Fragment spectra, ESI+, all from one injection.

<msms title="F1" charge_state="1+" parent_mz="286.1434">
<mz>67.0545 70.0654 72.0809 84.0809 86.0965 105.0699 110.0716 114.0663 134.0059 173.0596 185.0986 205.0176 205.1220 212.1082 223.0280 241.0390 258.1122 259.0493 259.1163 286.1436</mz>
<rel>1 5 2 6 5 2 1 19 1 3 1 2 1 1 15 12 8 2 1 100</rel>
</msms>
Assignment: Tentative composition C17H20NO3+. The call may need more than this one scan. RT 2.6 min.

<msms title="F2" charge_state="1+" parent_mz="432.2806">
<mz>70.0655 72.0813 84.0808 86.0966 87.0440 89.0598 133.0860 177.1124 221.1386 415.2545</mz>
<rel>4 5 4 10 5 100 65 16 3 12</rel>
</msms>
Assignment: [M+NH4]+ of C18H38O10, probably Nonaethylene glycol, OCCOCCOCCOCCOCCOCCOCCOCCOCCO. RT 2.6 min.
Candidates for C18H38O10 [M+NH4]+, with the chance of each: 0.70 Nonaethylene glycol, OCCOCCOCCOCCOCCOCCOCCOCCOCCO; 0.30 none of these
Peak formulas, by exact mass: 415.2545 = C18H39O10+ loss of NH3; 177.1124 = C8H17O4+; 133.0860 = C6H13O3+; 89.0598 = C4H9O2+; 87.0440 = C4H7O2+

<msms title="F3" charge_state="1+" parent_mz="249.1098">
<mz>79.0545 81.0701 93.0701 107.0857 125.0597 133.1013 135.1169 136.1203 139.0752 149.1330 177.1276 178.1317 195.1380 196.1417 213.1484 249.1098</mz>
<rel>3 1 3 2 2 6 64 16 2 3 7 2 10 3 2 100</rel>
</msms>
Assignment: Tentative composition C12H18NaO4+. Another ion of the same compound would help confirm this. RT 2.6 min.
Peak formulas, by exact mass: 249.1098 = C12H18NaO4+ (precursor); 135.1169 = C10H15+ loss of C2H3NaO4; 133.1013 = C10H13+ loss of C2H5NaO4; 93.0701 = C7H9+ loss of C5H9NaO4

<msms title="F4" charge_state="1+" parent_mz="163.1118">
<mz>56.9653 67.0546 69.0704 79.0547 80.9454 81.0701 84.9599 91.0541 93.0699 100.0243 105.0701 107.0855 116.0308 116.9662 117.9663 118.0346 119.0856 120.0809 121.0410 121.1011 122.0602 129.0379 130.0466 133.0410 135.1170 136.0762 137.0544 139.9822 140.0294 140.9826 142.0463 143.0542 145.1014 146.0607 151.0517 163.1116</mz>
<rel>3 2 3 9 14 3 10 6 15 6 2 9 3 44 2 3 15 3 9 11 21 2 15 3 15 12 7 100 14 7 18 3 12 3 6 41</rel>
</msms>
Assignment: Tentative composition C11H15O+. Some main peaks are unassigned, so the spectrum may be mixed. RT 2.7 min.

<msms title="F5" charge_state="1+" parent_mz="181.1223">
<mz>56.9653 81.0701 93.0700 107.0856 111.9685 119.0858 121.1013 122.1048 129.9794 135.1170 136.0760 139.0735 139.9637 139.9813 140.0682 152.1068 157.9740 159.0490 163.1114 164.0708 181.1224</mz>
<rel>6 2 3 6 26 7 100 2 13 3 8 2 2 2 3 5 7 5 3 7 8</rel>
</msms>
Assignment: C11H17O2+; most likely C11H16O2 as [M+H]+. No structure assigned. RT 2.7 min.
Peak formulas, by exact mass: 181.1224 = C11H17O2+ (precursor); 121.1013 = C9H13+ loss of C2H4O2; 119.0858 = C9H11+ loss of C2H6O2; 107.0856 = C8H11+ loss of C3H6O2

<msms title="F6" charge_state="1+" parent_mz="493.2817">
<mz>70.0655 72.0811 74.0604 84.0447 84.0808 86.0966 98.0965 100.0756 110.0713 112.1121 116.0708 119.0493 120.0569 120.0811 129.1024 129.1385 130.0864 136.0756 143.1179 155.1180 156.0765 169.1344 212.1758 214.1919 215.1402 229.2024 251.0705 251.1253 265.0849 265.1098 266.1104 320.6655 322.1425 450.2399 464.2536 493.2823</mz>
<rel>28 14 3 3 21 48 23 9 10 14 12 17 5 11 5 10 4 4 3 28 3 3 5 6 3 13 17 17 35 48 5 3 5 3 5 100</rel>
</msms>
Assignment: Tentatively O=C1C2c3cc(ccc3OC2c2ccc(O)cc2)C2CC(O)=NCCCN1CCCCNCCCN2 or a related isomer (C28H36N4O4, [M+H]+). This scan alone may not settle the call. RT 2.7 min.
Candidates for C28H36N4O4 [M+H]+, with the chance of each: 0.30 O=C1C2c3cc(ccc3OC2c2ccc(O)cc2)C2CC(O)=NCCCN1CCCCNCCCN2; 0.07 O=C1CC2NCCCNCCCCN(CCCN1)C(=O)C=Cc1ccc(O)c(c1)Oc1ccc2cc1; 0.04 O=C1CC2NCCCNCCCCN(CCCN1)C(=O)C1c3c(cccc32)OC1c1ccc(O)cc1; 0.59 none of these
Peak formulas, by exact mass: 493.2823 = C28H37N4O4+ (precursor); 464.2536 = C27H34N3O4+ loss of CH3N; 450.2399 = C26H32N3O4+ loss of C2H5N; 251.0705 = C16H11O3+; 229.2024 = C11H25N4O+; 215.1402 = C10H19N2O3+; 214.1919 = C11H24N3O+; 212.1758 = C11H22N3O+; 169.1344 = C9H17N2O+; 156.0765 = C6H10N3O2+; 155.1180 = C8H15N2O+; 143.1179 = C7H15N2O+; 136.0756 = C8H10NO+; 130.0864 = C6H12NO2+; 129.1385 = C7H17N2+; 129.1024 = C6H13N2O+; 120.0811 = C8H10N+; 120.0569 = C8H8O+•; 119.0493 = C8H7O+; 116.0708 = C5H10NO2+; 112.1121 = C7H14N+; 110.0713 = C5H8N3+; 100.0756 = C5H10NO+; 98.0965 = C6H12N+; 86.0966 = C5H12N+; 84.0808 = C5H10N+; 84.0447 = C4H6NO+; 74.0604 = C3H8NO+; 72.0811 = C4H10N+; 70.0655 = C4H8N+

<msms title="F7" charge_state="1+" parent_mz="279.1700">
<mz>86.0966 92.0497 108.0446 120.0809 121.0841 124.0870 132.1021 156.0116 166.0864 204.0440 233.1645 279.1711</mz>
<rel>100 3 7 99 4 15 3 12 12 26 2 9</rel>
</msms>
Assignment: Tentatively H-Leu-Phe-OH, CC(C)CC(N)C(=O)NC(Cc1ccccc1)C(=O)O or a related isomer (C15H22N2O3, [M+H]+). RT 2.7 min.
Candidates for C15H22N2O3 [M+H]+, with the chance of each: 0.10 H-Leu-Phe-OH, CC(C)CC(N)C(=O)NC(Cc1ccccc1)C(=O)O; 0.06 H-Phe-Leu-OH, CC(C)CC(NC(=O)C(N)Cc1ccccc1)C(=O)O; 0.05 H-Ile-Phe, CCC(C)C(N)C(=O)NC(Cc1ccccc1)C(=O)O; 0.79 none of these
Peak formulas, by exact mass: 279.1711 = C15H23N2O3+ (precursor); 166.0864 = C9H12NO2+ loss of C6H11NO; 120.0809 = C8H10N+ loss of C7H13NO3; 108.0446 = C6H6NO+ loss of C9H17NO2; 86.0966 = C5H12N+ loss of C10H11NO3

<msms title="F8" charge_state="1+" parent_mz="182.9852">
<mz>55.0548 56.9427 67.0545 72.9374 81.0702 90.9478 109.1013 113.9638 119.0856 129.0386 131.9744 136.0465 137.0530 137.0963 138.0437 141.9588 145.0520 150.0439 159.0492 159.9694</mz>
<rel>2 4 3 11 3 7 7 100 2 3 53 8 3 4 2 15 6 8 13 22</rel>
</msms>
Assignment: Likely inorganic or metal-containing ion. RT 2.7 min.
